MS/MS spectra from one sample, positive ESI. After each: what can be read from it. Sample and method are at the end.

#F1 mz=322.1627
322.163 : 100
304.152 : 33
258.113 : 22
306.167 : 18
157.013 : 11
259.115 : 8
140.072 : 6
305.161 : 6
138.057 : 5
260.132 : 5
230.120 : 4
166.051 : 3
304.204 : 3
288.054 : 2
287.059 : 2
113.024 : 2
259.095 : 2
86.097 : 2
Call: Losses from the precursor: H2O to 304.152. By mass alone: 113.024 C5H5O3+. Formula: undetermined. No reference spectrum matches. Retention 192 s.

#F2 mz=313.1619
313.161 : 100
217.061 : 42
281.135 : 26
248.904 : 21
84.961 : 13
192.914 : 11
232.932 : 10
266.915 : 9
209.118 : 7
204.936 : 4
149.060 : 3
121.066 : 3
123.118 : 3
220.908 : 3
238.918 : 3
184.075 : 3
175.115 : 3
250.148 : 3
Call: Losses from the precursor: CH4O to 281.135. Ion C14H26NaO6+, likely [M+Na]+ of C14H26O6; structure open. Retention 194 s.

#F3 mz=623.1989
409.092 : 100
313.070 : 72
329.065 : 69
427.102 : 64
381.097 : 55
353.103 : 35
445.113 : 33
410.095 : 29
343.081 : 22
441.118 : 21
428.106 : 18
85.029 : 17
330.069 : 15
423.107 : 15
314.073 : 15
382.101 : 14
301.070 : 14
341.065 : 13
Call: Ion C29H35O15+, likely [M+H]+ of C29H34O15; structure open. Class: Flavonoids. (p = 0.93). Retention 196 s.

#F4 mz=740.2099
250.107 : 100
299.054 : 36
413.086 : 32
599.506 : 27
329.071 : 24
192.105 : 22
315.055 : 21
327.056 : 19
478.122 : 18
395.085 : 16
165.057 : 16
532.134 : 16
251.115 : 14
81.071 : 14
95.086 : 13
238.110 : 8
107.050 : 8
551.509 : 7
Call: By mass alone: 107.050 C7H7O+, 95.086 C7H11+, 81.071 C6H9+. Formula: undetermined. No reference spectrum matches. Retention 191 s.

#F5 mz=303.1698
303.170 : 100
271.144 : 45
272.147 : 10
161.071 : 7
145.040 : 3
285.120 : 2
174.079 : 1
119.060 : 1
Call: Losses from the precursor: CH4O to 271.144. Candidate ion formulas, none certain: C17H23N2O3+ (59% of fragment height). The first would be C17H22N2O3 as [M+H]+. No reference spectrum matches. Retention 201 s.

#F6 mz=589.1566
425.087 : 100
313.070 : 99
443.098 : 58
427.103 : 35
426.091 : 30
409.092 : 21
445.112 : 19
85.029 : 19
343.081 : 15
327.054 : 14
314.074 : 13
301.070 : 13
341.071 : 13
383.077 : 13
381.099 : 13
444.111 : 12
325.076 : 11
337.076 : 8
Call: Losses from the precursor: C6H10O4 to 443.098, C6H10O5 to 427.103, C6H12O6 to 409.092. Tentative composition C28H29O14+. (p = 0.81). Retention 197 s.

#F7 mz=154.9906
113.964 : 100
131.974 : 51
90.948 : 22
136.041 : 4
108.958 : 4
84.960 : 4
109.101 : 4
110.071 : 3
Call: Reads as inorganic or metal-containing ion. (p = 0.80). Retention 193 s.

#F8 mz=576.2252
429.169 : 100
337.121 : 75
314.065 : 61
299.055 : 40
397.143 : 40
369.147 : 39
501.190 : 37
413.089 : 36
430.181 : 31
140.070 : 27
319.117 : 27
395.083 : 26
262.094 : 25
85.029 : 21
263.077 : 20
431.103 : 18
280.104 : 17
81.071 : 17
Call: By mass alone: 81.071 C6H9+. Formula: undetermined. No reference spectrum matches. Retention 199 s.

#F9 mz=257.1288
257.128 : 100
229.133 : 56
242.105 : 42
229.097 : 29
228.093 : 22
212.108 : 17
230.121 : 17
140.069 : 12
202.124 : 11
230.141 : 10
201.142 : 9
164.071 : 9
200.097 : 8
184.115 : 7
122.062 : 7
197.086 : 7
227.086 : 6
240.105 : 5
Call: Losses from the precursor: CO to 229.133, C2H4 to 229.097, CH3NO to 212.108. Tentative composition C15H17N2O2+. This scan alone may not settle the call. (p = 0.90). Retention 194 s.

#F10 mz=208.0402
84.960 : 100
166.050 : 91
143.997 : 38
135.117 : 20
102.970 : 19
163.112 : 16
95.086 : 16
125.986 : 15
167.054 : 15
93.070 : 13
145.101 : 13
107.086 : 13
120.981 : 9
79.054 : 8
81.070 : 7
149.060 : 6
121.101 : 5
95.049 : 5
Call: Probably not a sample metabolite as such: calcium adduct ion, CaC7H10N3O2+. This scan alone may not settle the call. (p = 0.75). Retention 200 s.

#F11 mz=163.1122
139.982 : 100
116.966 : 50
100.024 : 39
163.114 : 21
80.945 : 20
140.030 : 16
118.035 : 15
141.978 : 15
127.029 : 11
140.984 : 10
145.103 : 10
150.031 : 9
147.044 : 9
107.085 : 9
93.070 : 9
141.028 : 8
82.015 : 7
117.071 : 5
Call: Tentative composition C11H15O+. Much of the strong signal is not assigned to this ion. Retention 201 s.

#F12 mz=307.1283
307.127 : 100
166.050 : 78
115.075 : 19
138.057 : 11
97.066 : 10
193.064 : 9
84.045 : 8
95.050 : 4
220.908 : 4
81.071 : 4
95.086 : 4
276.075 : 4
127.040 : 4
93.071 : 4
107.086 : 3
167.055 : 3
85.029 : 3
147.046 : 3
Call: By mass alone: 97.066 C6H9O+, 95.050 C6H7O+, 84.045 C4H6NO+. Candidate ion formulas, none certain: C15H19N2O5+ (83% of fragment height). The first would be C15H18N2O5 as [M+H]+. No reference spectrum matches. Retention 198 s.

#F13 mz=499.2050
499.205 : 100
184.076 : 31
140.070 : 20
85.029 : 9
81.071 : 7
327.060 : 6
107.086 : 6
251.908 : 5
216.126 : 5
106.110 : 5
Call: By mass alone: 107.086 C8H11+, 85.029 C4H5O2+, 81.071 C6H9+. Candidate ion formulas, none certain: C30H31N2O3S+ (84% of fragment height). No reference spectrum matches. Retention 198 s.

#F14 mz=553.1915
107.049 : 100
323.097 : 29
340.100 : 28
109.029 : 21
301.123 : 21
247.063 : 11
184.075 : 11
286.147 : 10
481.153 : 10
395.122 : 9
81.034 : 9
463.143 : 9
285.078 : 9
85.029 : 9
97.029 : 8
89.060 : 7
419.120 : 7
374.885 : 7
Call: Ion C26H33O13+, likely [M+H]+ of C26H32O13; structure open. (p = 0.73). Retention 194 s.

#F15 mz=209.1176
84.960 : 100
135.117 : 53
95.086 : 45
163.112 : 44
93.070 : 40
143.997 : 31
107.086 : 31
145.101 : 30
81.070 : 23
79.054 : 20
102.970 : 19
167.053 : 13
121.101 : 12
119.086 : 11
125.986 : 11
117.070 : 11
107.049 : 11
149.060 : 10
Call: Losses from the precursor: CH2O2 to 163.112, CH2O2 + H2O to 145.101, C2H2O3 to 135.117. The ion is C12H17O3+. (p = 1.00). Retention 201 s.

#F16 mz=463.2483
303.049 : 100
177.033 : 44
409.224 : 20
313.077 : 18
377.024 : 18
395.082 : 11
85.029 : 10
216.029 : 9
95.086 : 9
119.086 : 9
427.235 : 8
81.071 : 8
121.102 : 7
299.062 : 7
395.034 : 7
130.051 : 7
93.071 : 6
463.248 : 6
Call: By mass alone: 119.086 C9H11+, 95.086 C7H11+, 85.029 C4H5O2+. Formula: undetermined. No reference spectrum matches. Retention 201 s.

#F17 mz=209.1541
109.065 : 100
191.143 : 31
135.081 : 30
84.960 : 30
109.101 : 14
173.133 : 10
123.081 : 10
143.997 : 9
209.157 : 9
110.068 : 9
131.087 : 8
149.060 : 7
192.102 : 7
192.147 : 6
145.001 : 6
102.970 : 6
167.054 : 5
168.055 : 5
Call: Losses from the precursor: H2O to 191.143, 2 H2O to 173.133. Ion C13H21O2+, likely [M+H]+ of C13H20O2; structure open. (p = 0.83). Retention 195 s.

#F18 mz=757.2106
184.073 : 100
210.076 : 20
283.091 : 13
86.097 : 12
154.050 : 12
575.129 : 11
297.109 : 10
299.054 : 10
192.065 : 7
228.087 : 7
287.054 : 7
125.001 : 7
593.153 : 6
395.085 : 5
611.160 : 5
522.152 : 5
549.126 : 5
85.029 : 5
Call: By mass alone: 154.050 C7H8NO3+, 86.097 C5H12N+, 85.029 C4H5O2+. Candidate ion formulas, none certain: C32H41N2O17S+ (100% of fragment height). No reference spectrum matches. Retention 198 s.

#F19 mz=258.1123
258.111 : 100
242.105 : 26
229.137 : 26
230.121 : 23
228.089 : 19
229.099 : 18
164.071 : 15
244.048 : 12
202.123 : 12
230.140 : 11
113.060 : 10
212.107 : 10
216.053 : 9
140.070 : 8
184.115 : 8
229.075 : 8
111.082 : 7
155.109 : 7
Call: Losses from the precursor: CH2O2 to 212.107. The ion is C15H16NO3+. This scan alone may not settle the call. Retention 192 s.

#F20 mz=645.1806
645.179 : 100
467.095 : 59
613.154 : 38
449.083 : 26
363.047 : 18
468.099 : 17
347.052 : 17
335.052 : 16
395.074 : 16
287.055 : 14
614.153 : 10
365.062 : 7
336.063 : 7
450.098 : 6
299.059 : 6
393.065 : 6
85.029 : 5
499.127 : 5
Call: Losses from the precursor: CH4O to 613.154. Tentative composition C29H34NaO15+. (p = 0.51). Retention 196 s.

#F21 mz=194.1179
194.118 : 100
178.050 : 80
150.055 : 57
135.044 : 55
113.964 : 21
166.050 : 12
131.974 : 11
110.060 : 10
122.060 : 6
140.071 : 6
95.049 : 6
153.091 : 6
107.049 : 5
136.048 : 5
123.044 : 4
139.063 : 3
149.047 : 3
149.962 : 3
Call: Losses from the precursor: C3H9N to 135.044. Ion C11H16NO2+, likely [M+H]+ of C11H15NO2; structure open. Retention 195 s.

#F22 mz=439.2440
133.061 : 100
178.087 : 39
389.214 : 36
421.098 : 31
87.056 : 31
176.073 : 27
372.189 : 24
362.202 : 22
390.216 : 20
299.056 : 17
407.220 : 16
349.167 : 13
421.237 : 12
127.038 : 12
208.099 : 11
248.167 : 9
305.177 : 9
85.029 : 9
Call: Losses from the precursor: CH4O to 407.220. By mass alone: 85.029 C4H5O2+. Formula: undetermined. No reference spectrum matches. Retention 201 s.

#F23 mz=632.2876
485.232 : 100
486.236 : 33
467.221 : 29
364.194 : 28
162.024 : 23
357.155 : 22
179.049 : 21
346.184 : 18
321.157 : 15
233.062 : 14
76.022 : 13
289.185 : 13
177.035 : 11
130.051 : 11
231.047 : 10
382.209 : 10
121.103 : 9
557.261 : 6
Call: Ion C28H46N3O11S+, likely [M+H]+ of C28H45N3O11S; structure open. This scan alone may not settle the call. (p = 0.75). Retention 198 s.

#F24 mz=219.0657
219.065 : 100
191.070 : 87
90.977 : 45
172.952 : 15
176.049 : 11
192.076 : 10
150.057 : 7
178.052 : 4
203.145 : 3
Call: Losses from the precursor: CO to 191.070. Ion C12H11O4+, likely [M+H]+ of C12H10O4; structure open. This scan alone may not settle the call. (p = 0.90). Retention 197 s.
Ranked candidates for C12H10O4 [M+H]+: 0.07 4-hydroxy-7-methoxy-3-methylnaphthalene-1,2-dione, COc1ccc2c(c1)C(=O)C(=O)C(C)=C2O; 0.04 5-hydroxy-2-methoxy-7-methylnaphthalene-1,4-dione, COC1=CC(=O)c2c(O)cc(C)cc2C1=O; 0.04 8-Hydroxy-2-methoxy-6-methyl-1,4-naphthoquinone, COC1=CC(=O)c2cc(C)cc(O)c2C1=O; 0.85 not listed

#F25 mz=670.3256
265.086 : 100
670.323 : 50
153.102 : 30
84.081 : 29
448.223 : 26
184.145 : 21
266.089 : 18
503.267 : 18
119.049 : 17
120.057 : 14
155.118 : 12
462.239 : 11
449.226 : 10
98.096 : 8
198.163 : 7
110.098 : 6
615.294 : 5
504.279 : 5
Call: By mass alone: 98.096 C6H12N+, 84.081 C5H10N+. Formula: undetermined. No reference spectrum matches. Retention 194 s.

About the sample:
Organism or sample type: Zea mays
Instrument: Q-Exactive
Preparation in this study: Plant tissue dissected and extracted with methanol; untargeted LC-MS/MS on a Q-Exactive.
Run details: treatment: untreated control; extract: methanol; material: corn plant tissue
Study: Corn-Bacillus Interaction V
Tags: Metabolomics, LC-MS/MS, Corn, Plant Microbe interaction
